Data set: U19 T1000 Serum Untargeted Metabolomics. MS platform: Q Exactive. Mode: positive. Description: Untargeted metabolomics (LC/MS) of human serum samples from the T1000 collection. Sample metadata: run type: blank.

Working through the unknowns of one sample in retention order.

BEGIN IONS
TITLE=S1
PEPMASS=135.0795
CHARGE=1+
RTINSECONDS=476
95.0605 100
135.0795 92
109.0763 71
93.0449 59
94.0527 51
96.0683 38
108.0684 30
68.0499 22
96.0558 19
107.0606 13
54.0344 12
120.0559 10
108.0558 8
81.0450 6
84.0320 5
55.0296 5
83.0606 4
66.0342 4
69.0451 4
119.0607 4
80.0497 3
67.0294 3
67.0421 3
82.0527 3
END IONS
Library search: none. No formula scored well. Mass differences fit HCN to 108.0684. Fragments with one fitting formula: 120.0559 C6H6N3+, 108.0558 C5H6N3+, 107.0606 C6H7N2+, 96.0558 C4H6N3+, 95.0605 C5H7N2+, 93.0449 C5H5N2+, 81.0450 C4H5N2+, 68.0499 C4H6N+.

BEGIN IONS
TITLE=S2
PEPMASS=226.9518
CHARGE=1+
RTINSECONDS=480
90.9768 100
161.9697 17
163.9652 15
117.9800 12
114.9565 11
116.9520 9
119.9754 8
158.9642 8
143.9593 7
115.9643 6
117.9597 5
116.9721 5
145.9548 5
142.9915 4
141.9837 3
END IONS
Likely inorganic or metal-containing ion.

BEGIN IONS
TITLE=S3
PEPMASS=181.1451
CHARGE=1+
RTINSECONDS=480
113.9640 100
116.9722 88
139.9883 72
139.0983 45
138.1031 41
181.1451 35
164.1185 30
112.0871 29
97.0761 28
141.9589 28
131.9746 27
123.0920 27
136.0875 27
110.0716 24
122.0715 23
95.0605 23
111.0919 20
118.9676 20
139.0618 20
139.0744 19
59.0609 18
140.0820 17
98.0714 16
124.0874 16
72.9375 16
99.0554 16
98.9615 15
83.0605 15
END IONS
The ion is C9H17N4+. This scan alone may not settle the call.

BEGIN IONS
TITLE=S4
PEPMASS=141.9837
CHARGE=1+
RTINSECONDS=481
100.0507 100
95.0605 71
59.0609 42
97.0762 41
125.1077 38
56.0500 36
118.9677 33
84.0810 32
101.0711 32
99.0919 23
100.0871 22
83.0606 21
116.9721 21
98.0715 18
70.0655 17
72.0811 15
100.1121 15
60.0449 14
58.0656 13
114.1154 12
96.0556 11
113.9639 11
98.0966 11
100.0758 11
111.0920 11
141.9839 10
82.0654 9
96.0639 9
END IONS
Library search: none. No formula scored well.

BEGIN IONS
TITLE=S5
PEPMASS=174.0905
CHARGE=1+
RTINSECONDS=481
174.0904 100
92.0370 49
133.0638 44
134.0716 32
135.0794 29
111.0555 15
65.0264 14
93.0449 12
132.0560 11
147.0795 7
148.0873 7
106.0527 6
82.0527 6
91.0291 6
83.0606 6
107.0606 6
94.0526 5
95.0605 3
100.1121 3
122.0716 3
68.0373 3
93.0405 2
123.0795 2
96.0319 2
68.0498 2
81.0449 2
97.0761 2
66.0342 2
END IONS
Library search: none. No formula scored well. Mass differences fit HCN to 147.0795. Fragments with one fitting formula: 134.0716 C7H8N3+, 132.0560 C7H6N3+, 107.0606 C6H7N2+, 100.1121 C6H14N+.

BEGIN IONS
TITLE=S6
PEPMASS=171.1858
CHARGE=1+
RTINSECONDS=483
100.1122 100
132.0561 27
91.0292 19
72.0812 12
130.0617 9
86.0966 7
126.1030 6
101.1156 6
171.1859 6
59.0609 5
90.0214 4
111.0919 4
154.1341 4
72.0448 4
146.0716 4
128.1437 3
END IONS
Ion C10H23N2+, likely [M+H]+ of C10H22N2; structure open.
Assigned peaks: 59.0609: C2H7N2+ (C8H16 lost) | 72.0812: C4H10N+ (C6H13N lost) | 86.0966: C5H12N+ (C5H11N lost) | 100.1122: C6H14N+ (C4H9N lost) | 171.1859: C10H23N2+ precursor

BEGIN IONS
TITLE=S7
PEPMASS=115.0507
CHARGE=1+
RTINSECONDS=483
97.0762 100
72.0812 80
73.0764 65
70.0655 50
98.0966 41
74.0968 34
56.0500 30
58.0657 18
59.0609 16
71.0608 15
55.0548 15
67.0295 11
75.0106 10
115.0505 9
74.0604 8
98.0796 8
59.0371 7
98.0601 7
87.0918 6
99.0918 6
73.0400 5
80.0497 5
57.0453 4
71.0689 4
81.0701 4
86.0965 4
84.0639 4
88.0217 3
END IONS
Ion formula probably C4H7N2O2+. This spectrum alone may not be enough to confirm it. Much of the strong signal is not assigned to this ion.

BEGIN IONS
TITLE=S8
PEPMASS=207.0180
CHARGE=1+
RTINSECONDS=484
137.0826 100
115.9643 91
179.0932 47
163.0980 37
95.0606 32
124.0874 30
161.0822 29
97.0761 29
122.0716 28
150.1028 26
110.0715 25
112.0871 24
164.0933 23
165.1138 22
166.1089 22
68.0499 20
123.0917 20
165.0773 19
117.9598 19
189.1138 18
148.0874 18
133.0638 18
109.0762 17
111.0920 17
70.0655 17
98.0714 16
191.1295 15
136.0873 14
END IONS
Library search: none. No formula scored well. Fragments with one fitting formula: 95.0606 C5H7N2+, 70.0655 C4H8N+, 68.0499 C4H6N+. Possible markers: 70.0655 (proline immonium).

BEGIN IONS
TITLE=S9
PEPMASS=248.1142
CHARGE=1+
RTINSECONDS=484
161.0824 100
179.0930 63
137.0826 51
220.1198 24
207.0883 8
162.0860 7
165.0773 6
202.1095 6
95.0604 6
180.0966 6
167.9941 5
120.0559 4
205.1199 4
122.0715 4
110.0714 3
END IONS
Ion formula probably C11H14N5O2+.
Assigned peaks: 95.0604: C5H7N2+ (C6H7N3O2 lost) | 120.0559: C6H6N3+ (C5H8N2O2 lost) | 137.0826: C6H9N4+ (C5H5NO2 lost) | 161.0824: C8H9N4+ (C3H5NO2 lost) | 165.0773: C7H9N4O+ (C4H5NO lost) | 179.0930: C8H11N4O+ (C3H3NO lost) | 202.1095: C10H12N5+ (CH2O2 lost) | 207.0883: C9H11N4O2+ (C2H3N lost) | 220.1198: C10H14N5O+ (CO lost)

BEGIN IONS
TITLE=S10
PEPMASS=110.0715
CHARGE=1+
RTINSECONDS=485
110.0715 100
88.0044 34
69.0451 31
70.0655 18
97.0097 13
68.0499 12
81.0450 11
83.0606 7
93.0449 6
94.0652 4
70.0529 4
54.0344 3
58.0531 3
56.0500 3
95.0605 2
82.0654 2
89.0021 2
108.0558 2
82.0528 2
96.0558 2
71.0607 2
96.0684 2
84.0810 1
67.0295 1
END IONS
The ion is C5H8N3+.
Assigned peaks: 54.0344: C3H4N+ (C2H4N2 lost) | 56.0500: C3H6N+ (C2H2N2 lost) | 68.0499: C4H6N+ (CH2N2 lost) | 69.0451: C3H5N2+ (C2H3N lost) | 70.0655: C4H8N+ (CN2 lost) | 71.0607: C3H7N2+ (C2HN lost) | 81.0450: C4H5N2+ (CH3N lost) | 83.0606: C4H7N2+ (HCN lost) | 93.0449: C5H5N2+ (NH3 lost) | 96.0558: C4H6N3+ (CH2 lost) | 110.0715: C5H8N3+ precursor

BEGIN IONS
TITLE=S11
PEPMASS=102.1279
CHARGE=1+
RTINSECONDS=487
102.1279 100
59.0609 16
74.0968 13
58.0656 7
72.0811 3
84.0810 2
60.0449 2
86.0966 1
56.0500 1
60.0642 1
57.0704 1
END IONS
The ion is C6H16N+. Class: Organonitrogen compounds.
Assigned peaks: 57.0704: C4H9+ (C2H7N lost) | 58.0656: C3H8N+ (C3H8 lost) | 72.0811: C4H10N+ (C2H6 lost) | 74.0968: C4H12N+ (C2H4 lost) | 86.0966: C5H12N+ (CH4 lost) | 102.1279: C6H16N+ precursor

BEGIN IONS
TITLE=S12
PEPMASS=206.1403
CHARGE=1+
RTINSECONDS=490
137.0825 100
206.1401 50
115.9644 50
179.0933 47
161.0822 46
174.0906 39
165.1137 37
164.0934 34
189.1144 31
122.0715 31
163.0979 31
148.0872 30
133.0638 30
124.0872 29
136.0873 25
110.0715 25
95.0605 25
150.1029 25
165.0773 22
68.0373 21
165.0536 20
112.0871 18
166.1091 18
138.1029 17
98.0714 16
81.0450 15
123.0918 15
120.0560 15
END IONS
Ion formula probably C10H16N5+.
Assigned peaks: 81.0450: C4H5N2+ (C6H11N3 lost) | 95.0605: C5H7N2+ (C5H9N3 lost) | 98.0714: C4H8N3+ (C6H8N2 lost) | 110.0715: C5H8N3+ (C5H8N2 lost) | 112.0871: C5H10N3+ (C5H6N2 lost) | 120.0560: C6H6N3+ (C4H10N2 lost) | 122.0715: C6H8N3+ (C4H8N2 lost) | 123.0918: C7H11N2+ (C3H5N3 lost) | 124.0872: C6H10N3+ (C4H6N2 lost) | 133.0638: C7H7N3+• | 136.0873: C7H10N3+ (C3H6N2 lost) | 137.0825: C6H9N4+ (C4H7N lost) | 138.1029: C7H12N3+ (C3H4N2 lost) | 148.0872: C8H10N3+ (C2H6N2 lost) | 150.1029: C8H12N3+ (C2H4N2 lost) | 161.0822: C8H9N4+ (C2H7N lost) | 163.0979: C8H11N4+ (C2H5N lost) | 164.0934: C7H10N5+ (C3H6 lost) | 165.1137: C8H13N4+ (C2H3N lost) | 166.1091: C7H12N5+ (C3H4 lost) | 174.0906: C9H10N4+• | 189.1144: C10H13N4+ (NH3 lost) | 206.1401: C10H16N5+ precursor

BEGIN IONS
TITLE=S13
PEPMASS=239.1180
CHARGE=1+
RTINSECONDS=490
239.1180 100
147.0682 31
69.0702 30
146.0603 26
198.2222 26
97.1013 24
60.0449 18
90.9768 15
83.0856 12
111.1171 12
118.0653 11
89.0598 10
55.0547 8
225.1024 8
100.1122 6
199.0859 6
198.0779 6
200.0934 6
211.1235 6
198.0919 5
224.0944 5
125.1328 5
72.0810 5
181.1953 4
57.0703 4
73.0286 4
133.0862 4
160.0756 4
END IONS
Ion formula probably C15H15N2O+. This scan alone may not settle the call.
Assigned peaks: 55.0547: C4H7+ (C11H8N2O lost) | 57.0703: C4H9+ (C11H6N2O lost) | 60.0449: C2H6NO+ (C13H9N lost) | 69.0702: C5H9+ (C10H6N2O lost) | 118.0653: C8H8N+ (C7H7NO lost) | 146.0603: C9H8NO+ (C6H7N lost) | 147.0682: C9H9NO+• | 160.0756: C10H10NO+ (C5H5N lost) | 198.0919: C13H12NO+ (C2H3N lost) | 211.1235: C14H15N2+ (CO lost) | 224.0944: C14H12N2O+• | 225.1024: C14H13N2O+ (CH2 lost) | 239.1180: C15H15N2O+ precursor

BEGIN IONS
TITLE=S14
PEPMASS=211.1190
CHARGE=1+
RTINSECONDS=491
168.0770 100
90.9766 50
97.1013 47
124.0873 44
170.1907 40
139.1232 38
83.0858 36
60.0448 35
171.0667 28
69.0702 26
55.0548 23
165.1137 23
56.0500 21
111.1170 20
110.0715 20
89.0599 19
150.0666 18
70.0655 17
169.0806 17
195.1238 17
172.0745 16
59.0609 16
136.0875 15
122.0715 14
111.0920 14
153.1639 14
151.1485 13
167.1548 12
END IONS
Ion formula probably C9H15N4O2+. Another ion of the same compound would help confirm this.
Assigned peaks: 55.0548: C4H7+ (C5H8N4O2 lost) | 56.0500: C3H6N+ (C6H9N3O2 lost) | 59.0609: C2H7N2+ (C7H8N2O2 lost) | 60.0448: C2H6NO+ (C7H9N3O lost) | 69.0702: C5H9+ (C4H6N4O2 lost) | 70.0655: C4H8N+ (C5H7N3O2 lost) | 83.0858: C6H11+ (C3H4N4O2 lost) | 97.1013: C7H13+ (C2H2N4O2 lost) | 110.0715: C5H8N3+ (C4H7NO2 lost) | 111.0920: C6H11N2+ (C3H4N2O2 lost) | 122.0715: C6H8N3+ (C3H7NO2 lost) | 124.0873: C6H10N3+ (C3H5NO2 lost) | 136.0875: C7H10N3+ (C2H5NO2 lost) | 139.1232: C8H15N2+ (CN2O2 lost) | 150.0666: C7H8N3O+ (C2H7NO lost) | 165.1137: C8H13N4+ (CH2O2 lost) | 168.0770: C7H10N3O2+ (C2H5N lost)

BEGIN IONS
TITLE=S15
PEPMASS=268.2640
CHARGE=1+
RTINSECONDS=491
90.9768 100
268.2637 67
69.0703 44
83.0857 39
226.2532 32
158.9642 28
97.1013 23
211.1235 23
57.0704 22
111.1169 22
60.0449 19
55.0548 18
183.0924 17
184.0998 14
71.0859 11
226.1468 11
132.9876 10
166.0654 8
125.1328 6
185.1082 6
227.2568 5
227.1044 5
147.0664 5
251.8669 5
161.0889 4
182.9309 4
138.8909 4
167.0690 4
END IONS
Ion formula probably C17H34NO+.
Assigned peaks: 55.0548: C4H7+ | 57.0704: C4H9+ | 60.0449: C2H6NO+ | 69.0703: C5H9+ (C12H25NO lost) | 71.0859: C5H11+ (C12H23NO lost) | 83.0857: C6H11+ (C11H23NO lost) | 97.1013: C7H13+ (C10H21NO lost) | 111.1169: C8H15+ (C9H19NO lost) | 125.1328: C9H17+ (C8H17NO lost) | 226.2532: C15H32N+ (C2H2O lost) | 268.2637: C17H34NO+ precursor
Candidates for C17H33NO [M+H]+, with the chance of each: N-[(E)-pentadec-2-enyl]acetamide, CCCCCCCCCCCCC=CCNC(C)=O, p=0.20 | something else, p=0.80

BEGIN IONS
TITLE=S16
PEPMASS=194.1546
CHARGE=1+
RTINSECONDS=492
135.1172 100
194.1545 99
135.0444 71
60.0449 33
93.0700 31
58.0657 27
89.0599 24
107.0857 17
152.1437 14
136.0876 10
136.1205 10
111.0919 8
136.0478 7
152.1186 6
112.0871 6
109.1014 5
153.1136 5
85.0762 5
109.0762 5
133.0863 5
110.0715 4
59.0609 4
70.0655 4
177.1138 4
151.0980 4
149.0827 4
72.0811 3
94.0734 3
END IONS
Ion C12H20NO+, likely [M+H]+ of C12H19NO; structure open.
Assigned peaks: 58.0657: C3H8N+ (C9H12O lost) | 60.0449: C2H6NO+ (C10H14 lost) | 70.0655: C4H8N+ (C8H12O lost) | 93.0700: C7H9+ (C5H11NO lost) | 107.0857: C8H11+ (C4H9NO lost) | 109.1014: C8H13+ (C4H7NO lost) | 135.1172: C10H15+ (C2H5NO lost) | 136.0876: C9H12O+• | 152.1437: C10H18N+ (C2H2O lost) | 194.1545: C12H20NO+ precursor
Candidates for C12H19NO [M+H]+, with the chance of each: N-(1-adamantyl)acetamide, CC(=O)NC12CC3CC(CC(C3)C1)C2, p=0.06 | N-(4,7,7-trimethyl-3-bicyclo[4.1.0]hept-4-enyl)acetamide, CC(=O)NC1CC2C(C=C1C)C2(C)C, p=0.04 | something else, p=0.90

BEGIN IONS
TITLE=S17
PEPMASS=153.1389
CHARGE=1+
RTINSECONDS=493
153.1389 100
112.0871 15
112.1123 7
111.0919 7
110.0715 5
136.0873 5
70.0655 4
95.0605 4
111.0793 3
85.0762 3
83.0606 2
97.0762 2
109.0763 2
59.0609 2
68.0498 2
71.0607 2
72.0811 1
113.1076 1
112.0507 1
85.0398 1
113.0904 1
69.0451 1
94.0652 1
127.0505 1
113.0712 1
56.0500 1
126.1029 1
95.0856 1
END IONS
The ion is C9H17N2+.
Assigned peaks: 56.0500: C3H6N+ (C6H11N lost) | 59.0609: C2H7N2+ (C7H10 lost) | 68.0498: C4H6N+ (C5H11N lost) | 69.0451: C3H5N2+ (C6H12 lost) | 70.0655: C4H8N+ (C5H9N lost) | 71.0607: C3H7N2+ (C6H10 lost) | 72.0811: C4H10N+ (C5H7N lost) | 83.0606: C4H7N2+ (C5H10 lost) | 85.0762: C4H9N2+ (C5H8 lost) | 94.0652: C6H8N+ (C3H9N lost) | 95.0605: C5H7N2+ (C4H10 lost) | 95.0856: C7H11+ (C2H6N2 lost) | 97.0762: C5H9N2+ (C4H8 lost) | 109.0763: C6H9N2+ (C3H8 lost) | 111.0919: C6H11N2+ (C3H6 lost) | 112.1123: C7H14N+ (C2H3N lost) | 113.1076: C6H13N2+ (C3H4 lost) | 153.1389: C9H17N2+ precursor

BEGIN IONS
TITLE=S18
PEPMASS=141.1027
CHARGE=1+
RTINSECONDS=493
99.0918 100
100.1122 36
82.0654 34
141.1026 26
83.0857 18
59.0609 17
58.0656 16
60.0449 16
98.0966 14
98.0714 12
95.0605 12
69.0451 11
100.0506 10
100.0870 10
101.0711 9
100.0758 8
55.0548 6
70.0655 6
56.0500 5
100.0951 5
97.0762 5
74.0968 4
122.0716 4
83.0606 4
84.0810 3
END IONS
Ion C7H13N2O+, likely [M+H]+ of C7H12N2O; structure open.
Assigned peaks: 55.0548: C4H7+ (C3H6N2O lost) | 56.0500: C3H6N+ (C4H7NO lost) | 58.0656: C3H8N+ (C4H5NO lost) | 59.0609: C2H7N2+ (C5H6O lost) | 60.0449: C2H6NO+ (C5H7N lost) | 69.0451: C3H5N2+ (C4H8O lost) | 70.0655: C4H8N+ (C3H5NO lost) | 74.0968: C4H12N+ (C3HNO lost) | 82.0654: C5H8N+ (C2H5NO lost) | 83.0857: C6H11+ (CH2N2O lost) | 95.0605: C5H7N2+ (C2H6O lost) | 97.0762: C5H9N2+ (C2H4O lost) | 98.0966: C6H12N+ (HNCO lost) | 99.0918: C5H11N2+ (C2H2O lost) | 100.0758: C5H10NO+ (C2H3N lost) | 101.0711: C4H9N2O+ (C3H4 lost) | 141.1026: C7H13N2O+ precursor

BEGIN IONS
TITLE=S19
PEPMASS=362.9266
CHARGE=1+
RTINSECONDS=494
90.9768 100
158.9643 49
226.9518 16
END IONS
Probably not a sample metabolite as such: salt cluster ion, C5H5O10Na6+.
